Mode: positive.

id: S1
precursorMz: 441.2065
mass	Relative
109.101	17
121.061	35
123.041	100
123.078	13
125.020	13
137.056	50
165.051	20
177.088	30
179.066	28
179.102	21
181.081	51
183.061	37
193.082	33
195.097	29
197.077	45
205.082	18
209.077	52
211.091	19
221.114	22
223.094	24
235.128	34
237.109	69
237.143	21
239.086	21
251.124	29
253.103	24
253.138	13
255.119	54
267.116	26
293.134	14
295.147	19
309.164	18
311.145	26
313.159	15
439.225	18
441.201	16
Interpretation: Ion C20H34NaO9+, likely [M+Na]+ of C20H34O9; structure open. A better scan would help confirm this. Eluted at 10.6 min.
Fragment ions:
  313.159 C14H26NaO6+
  311.145 C14H24NaO6+
  309.164 C15H26NaO5+
  293.134 C14H22NaO5+
  255.119 C11H20NaO5+
  253.103 C11H18NaO5+
  251.124 C12H20NaO4+
  237.109 C11H18NaO4+
  235.128 C12H20NaO3+
  223.094 C10H16NaO4+
  221.114 C11H18NaO3+
  209.077 C9H14NaO4+
  205.082 C10H14NaO3+
  197.077 C8H14NaO4+
  195.097 C9H16NaO3+
  193.082 C9H14NaO3+
  183.061 C7H12NaO4+
  179.102 C9H16NaO2+
  179.066 C8H12NaO3+
  177.088 C9H14NaO2+
  165.051 C7H10NaO3+
  137.056 C6H10NaO2+
  125.020 C4H6NaO3+
  123.078 C6H12NaO+
  123.041 C5H8NaO2+
  109.101 C8H13+

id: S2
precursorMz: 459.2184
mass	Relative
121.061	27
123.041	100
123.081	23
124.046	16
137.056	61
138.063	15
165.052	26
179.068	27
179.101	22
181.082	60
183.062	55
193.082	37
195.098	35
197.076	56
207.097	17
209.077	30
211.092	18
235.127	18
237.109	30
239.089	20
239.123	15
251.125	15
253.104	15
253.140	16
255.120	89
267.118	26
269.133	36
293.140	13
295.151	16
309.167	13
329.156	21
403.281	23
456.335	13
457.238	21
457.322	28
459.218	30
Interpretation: Likely magnesium adduct ion: MgC16H38N3O8Cl+. A better scan would help confirm this. Eluted at 10.8 min.

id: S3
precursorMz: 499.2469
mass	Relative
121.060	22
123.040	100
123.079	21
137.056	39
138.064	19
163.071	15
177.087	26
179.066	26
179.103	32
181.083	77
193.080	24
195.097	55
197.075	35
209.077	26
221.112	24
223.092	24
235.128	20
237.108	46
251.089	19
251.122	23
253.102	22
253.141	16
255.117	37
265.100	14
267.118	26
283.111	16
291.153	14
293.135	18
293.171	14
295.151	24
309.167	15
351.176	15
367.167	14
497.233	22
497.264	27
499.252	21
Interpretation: Best ion formula, uncertain: C23H40NaO10+. A better scan would help confirm this. Eluted at 10.3 min.
Fragment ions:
  499.252 C23H40NaO10+ (precursor)
  351.176 C17H28NaO6+
  293.171 C15H26NaO4+
  293.135 C14H22NaO5+
  237.108 C11H18NaO4+
  235.128 C12H20NaO3+
  223.092 C10H16NaO4+
  209.077 C9H14NaO4+
  195.097 C9H16NaO3+
  181.083 C8H14NaO3+
  179.103 C9H16NaO2+
  179.066 C8H12NaO3+
  177.087 C9H14NaO2+
  137.056 C6H10NaO2+
  123.079 C6H12NaO+

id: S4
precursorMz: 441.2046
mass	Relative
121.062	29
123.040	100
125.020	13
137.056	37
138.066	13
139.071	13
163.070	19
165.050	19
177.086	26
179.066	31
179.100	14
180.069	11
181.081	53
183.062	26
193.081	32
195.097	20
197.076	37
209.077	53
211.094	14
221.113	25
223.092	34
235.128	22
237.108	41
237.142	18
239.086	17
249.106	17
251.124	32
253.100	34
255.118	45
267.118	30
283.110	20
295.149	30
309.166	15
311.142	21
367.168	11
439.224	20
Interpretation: Ion C20H34NaO9+, likely [M+Na]+ of C20H34O9; structure open. A better scan would help confirm this. Eluted at 10.0 min.
Fragment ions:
  309.166 C15H26NaO5+
  295.149 C14H24NaO5+
  267.118 C12H20NaO5+
  255.118 C11H20NaO5+
  251.124 C12H20NaO4+
  237.108 C11H18NaO4+
  235.128 C12H20NaO3+
  223.092 C10H16NaO4+
  221.113 C11H18NaO3+
  209.077 C9H14NaO4+
  195.097 C9H16NaO3+
  183.062 C7H12NaO4+
  179.066 C8H12NaO3+
  137.056 C6H10NaO2+
  125.020 C4H6NaO3+
  121.062 C6H10NaO+

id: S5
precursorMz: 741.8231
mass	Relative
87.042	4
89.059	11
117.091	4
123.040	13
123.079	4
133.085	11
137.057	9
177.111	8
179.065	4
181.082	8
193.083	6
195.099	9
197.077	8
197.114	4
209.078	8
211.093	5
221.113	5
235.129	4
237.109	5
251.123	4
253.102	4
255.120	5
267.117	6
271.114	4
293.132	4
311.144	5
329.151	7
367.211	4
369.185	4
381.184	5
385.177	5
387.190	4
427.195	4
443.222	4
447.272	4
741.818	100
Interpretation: Low-mass fragments fit 89.059 C4H9O2+, 87.042 C4H7O2+. No formula scored well. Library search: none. Eluted at 9.6 min.

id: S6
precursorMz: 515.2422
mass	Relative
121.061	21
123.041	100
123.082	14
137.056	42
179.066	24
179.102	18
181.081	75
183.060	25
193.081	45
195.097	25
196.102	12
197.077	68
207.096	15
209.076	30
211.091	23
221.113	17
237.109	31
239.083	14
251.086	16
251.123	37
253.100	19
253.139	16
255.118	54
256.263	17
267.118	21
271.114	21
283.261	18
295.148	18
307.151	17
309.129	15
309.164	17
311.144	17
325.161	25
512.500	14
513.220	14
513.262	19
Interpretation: Best ion formula, uncertain: C21H35N6O9+. The call may need more than this one scan. Eluted at 10.3 min.
Fragment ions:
  207.096 C7H15N2O5+
  193.081 C6H13N2O5+
  183.060 C4H11N2O6+
  181.081 C5H13N2O5+
  179.102 C6H15N2O4+
  121.061 C3H9N2O3+

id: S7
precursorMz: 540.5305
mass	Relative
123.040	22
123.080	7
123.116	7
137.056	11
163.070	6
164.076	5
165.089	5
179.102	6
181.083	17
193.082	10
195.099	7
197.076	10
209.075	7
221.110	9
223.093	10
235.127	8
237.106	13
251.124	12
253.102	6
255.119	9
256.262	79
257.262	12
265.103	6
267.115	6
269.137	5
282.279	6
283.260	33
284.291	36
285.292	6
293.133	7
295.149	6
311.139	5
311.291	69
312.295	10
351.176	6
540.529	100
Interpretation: Best ion formula, uncertain: C34H70NO3+. A better scan would help confirm this. Eluted at 9.5 min.
Fragment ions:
  540.529 C34H70NO3+ (precursor)
  311.291 C20H39O2+
  284.291 C18H38NO+
  283.260 C18H35O2+
  282.279 C18H36NO+
  256.262 C16H34NO+
  123.116 C9H15+
  123.080 C8H11O+

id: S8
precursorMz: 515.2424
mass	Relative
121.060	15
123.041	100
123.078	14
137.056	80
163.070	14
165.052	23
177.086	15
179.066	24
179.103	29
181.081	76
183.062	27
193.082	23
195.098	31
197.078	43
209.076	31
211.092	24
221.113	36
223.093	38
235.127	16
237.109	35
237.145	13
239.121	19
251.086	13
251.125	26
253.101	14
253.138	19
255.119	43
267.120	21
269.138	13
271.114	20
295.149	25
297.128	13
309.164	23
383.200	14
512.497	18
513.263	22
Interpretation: Best ion formula, uncertain: C21H35N6O9+. The call may need more than this one scan. Eluted at 10.5 min.
Fragment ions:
  235.127 C9H19N2O5+
  121.060 C3H9N2O3+

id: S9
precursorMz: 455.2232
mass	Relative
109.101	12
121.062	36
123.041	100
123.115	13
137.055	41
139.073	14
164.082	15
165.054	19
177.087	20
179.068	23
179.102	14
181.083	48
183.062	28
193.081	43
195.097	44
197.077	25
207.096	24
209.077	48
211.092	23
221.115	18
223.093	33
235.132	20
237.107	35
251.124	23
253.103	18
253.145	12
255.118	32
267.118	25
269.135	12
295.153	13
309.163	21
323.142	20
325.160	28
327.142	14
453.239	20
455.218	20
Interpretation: Ion C21H36NaO9+, likely [M+Na]+ of C21H36O9; structure open. A better scan would help confirm this. Eluted at 10.9 min.
Fragment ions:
  325.160 C15H26NaO6+
  269.135 C12H22NaO5+
  267.118 C12H20NaO5+
  255.118 C11H20NaO5+
  253.103 C11H18NaO5+
  251.124 C12H20NaO4+
  237.107 C11H18NaO4+
  235.132 C14H19O3+
  223.093 C10H16NaO4+
  211.092 C9H16NaO4+
  209.077 C9H14NaO4+
  197.077 C8H14NaO4+
  195.097 C9H16NaO3+
  183.062 C7H12NaO4+
  181.083 C8H14NaO3+
  179.102 C9H16NaO2+
  179.068 C8H12NaO3+
  177.087 C9H14NaO2+
  165.054 C9H9O3+
  139.073 C6H12NaO2+
  123.041 C5H8NaO2+
  121.062 C6H10NaO+
  109.101 C8H13+

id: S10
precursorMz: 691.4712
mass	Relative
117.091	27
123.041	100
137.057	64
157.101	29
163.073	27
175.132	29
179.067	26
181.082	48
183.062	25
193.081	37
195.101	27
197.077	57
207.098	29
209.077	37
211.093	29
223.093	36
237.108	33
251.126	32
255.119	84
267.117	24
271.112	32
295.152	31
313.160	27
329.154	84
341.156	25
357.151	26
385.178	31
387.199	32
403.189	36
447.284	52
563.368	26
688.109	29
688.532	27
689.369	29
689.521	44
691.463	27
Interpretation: Low-mass fragments fit 157.101 C12H13+. No formula scored well. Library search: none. Eluted at 9.6 min.

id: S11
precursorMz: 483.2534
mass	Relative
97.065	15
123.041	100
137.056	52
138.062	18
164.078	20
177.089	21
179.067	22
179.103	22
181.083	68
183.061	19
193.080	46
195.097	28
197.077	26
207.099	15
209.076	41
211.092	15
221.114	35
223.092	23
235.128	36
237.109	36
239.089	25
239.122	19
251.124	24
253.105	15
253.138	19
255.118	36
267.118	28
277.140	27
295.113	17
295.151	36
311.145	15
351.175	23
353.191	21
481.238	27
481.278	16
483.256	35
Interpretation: Best ion formula, uncertain: C23H40NaO9+. A better scan would help confirm this. Eluted at 10.8 min.
Fragment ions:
  483.256 C23H40NaO9+ (precursor)
  353.191 C17H30NaO6+
  351.175 C17H28NaO6+
  311.145 C14H24NaO6+
  295.113 C13H20NaO6+
  277.140 C14H22NaO4+
  267.118 C12H20NaO5+
  251.124 C12H20NaO4+
  237.109 C11H18NaO4+
  235.128 C12H20NaO3+
  223.092 C10H16NaO4+
  221.114 C11H18NaO3+
  211.092 C9H16NaO4+
  207.099 C10H16NaO3+
  197.077 C8H14NaO4+
  195.097 C9H16NaO3+
  183.061 C7H12NaO4+
  181.083 C8H14NaO3+
  179.103 C9H16NaO2+
  179.067 C8H12NaO3+
  137.056 C6H10NaO2+
  123.041 C5H8NaO2+
  97.065 C6H9O+

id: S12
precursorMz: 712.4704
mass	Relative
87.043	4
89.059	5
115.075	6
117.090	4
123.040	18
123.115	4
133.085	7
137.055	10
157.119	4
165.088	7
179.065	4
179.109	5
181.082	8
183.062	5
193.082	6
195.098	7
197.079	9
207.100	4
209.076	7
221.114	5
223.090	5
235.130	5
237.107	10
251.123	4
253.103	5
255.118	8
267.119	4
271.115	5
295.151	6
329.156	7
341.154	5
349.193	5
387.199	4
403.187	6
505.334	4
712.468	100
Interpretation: Low-mass fragments fit 89.059 C4H9O2+, 87.043 C4H7O2+. No formula scored well. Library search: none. Eluted at 9.7 min.

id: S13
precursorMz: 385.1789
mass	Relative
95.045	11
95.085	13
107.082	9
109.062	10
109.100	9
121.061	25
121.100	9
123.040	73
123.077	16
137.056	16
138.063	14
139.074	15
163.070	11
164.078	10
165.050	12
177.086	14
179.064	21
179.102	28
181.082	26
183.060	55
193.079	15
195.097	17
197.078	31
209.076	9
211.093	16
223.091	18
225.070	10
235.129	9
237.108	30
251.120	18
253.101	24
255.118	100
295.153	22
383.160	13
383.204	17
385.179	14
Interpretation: Best ion formula, uncertain: C17H30NaO8+. Much of the strong signal is not assigned to this ion. Eluted at 10.1 min.

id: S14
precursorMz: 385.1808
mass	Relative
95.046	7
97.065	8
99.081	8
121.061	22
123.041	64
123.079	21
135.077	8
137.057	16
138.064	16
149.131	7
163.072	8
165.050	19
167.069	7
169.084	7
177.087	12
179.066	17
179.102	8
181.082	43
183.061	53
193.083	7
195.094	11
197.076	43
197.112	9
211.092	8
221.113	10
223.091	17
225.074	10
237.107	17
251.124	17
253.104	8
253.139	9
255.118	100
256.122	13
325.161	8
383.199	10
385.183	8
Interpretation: Best ion formula, uncertain: C17H30NaO8+. Eluted at 10.6 min.
Fragment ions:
  385.183 C17H30NaO8+ (precursor)
  325.161 C15H26NaO6+ (loss of C2H4O2)
  255.118 C11H20NaO5+
  253.139 C12H22NaO4+
  253.104 C11H18NaO5+
  251.124 C12H20NaO4+
  237.107 C11H18NaO4+
  225.074 C9H14NaO5+
  221.113 C11H18NaO3+
  211.092 C9H16NaO4+
  193.083 C9H14NaO3+
  183.061 C7H12NaO4+
  181.082 C8H14NaO3+
  179.102 C9H16NaO2+
  179.066 C8H12NaO3+
  177.087 C9H14NaO2+
  165.050 C7H10NaO3+
  163.072 C8H12NaO2+
  137.057 C6H10NaO2+
  135.077 C7H12NaO+
  123.079 C8H11O+
  123.041 C5H8NaO2+
  121.061 C6H10NaO+
  99.081 C6H11O+
  97.065 C6H9O+
  95.046 C4H8NaO+

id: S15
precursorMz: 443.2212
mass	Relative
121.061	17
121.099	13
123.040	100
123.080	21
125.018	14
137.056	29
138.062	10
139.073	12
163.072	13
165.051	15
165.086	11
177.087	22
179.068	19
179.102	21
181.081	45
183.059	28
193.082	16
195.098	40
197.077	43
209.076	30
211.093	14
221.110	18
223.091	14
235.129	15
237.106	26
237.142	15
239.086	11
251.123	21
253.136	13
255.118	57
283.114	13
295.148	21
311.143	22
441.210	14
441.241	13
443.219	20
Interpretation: Best ion formula, uncertain: C20H36NaO9+. This ion alone may not settle the call. Eluted at 10.3 min.
Fragment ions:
  443.219 C20H36NaO9+ (precursor)
  311.143 C14H24NaO6+
  283.114 C12H20NaO6+
  255.118 C11H20NaO5+
  251.123 C12H20NaO4+
  235.129 C12H20NaO3+
  211.093 C9H16NaO4+
  209.076 C9H14NaO4+
  197.077 C8H14NaO4+
  195.098 C9H16NaO3+
  193.082 C9H14NaO3+
  179.068 C8H12NaO3+
  177.087 C9H14NaO2+
  165.051 C7H10NaO3+
  163.072 C8H12NaO2+
  139.073 C6H12NaO2+
  137.056 C6H10NaO2+
  123.080 C8H11O+
  123.040 C5H8NaO2+
  121.061 C6H10NaO+

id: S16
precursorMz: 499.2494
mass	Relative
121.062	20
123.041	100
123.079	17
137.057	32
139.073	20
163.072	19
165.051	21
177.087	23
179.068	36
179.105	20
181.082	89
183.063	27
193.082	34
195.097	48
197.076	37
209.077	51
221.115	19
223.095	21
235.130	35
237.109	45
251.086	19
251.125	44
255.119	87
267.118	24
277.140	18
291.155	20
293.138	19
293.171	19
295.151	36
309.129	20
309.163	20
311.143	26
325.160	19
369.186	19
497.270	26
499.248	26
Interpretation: Best ion formula, uncertain: C23H40NaO10+. A better scan would help confirm this. Eluted at 10.8 min.
Fragment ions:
  499.248 C23H40NaO10+ (precursor)
  369.186 C17H30NaO7+
  325.160 C15H26NaO6+
  311.143 C14H24NaO6+
  309.129 C14H22NaO6+
  293.171 C15H26NaO4+
  291.155 C15H24NaO4+
  277.140 C14H22NaO4+
  255.119 C11H20NaO5+
  237.109 C11H18NaO4+
  235.130 C12H20NaO3+
  209.077 C9H14NaO4+
  195.097 C9H16NaO3+
  193.082 C9H14NaO3+
  183.063 C7H12NaO4+
  181.082 C8H14NaO3+
  179.068 C8H12NaO3+
  177.087 C9H14NaO2+
  165.051 C7H10NaO3+
  163.072 C8H12NaO2+
  139.073 C6H12NaO2+
  137.057 C6H10NaO2+
  123.041 C5H8NaO2+
  121.062 C6H10NaO+

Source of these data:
Sample origin: Mus musculus
Instrument: maXis
Study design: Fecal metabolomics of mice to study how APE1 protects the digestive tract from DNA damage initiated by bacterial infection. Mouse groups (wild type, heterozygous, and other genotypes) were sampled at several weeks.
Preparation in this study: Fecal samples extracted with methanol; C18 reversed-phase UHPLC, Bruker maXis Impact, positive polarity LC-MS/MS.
Material: feces
Method: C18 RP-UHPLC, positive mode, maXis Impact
Extract: methanol
Data set: SEED Mouse Fecal
